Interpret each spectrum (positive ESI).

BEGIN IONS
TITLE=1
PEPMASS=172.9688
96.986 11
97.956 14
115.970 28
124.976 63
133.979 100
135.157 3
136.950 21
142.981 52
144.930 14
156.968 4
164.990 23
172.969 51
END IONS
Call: Likely inorganic or metal-containing ion. (p = 0.80). Eluted at 0.9 min.

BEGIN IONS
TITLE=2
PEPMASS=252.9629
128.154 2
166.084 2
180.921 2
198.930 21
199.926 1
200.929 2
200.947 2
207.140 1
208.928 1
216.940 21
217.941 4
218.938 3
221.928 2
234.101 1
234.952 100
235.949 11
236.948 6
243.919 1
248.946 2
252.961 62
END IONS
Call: Likely inorganic or metal-containing ion. (p = 0.80). Eluted at 0.8 min.

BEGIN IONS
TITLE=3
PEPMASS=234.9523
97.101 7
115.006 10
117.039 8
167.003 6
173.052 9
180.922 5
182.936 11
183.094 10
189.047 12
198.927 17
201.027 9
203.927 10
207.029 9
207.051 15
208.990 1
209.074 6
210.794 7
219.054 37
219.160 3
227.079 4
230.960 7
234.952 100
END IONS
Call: Likely inorganic or metal-containing ion. A better scan would help confirm this. (p = 0.78). Eluted at 0.8 min.

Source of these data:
Source: Homo sapiens
Instrument: maXis
Extract: ethanol-water 1:1
Material: facial skin swab
Clinical group: healthy
Method: C18 reverse phase, ESI positive, maXis
Project: Shiseido skin samples
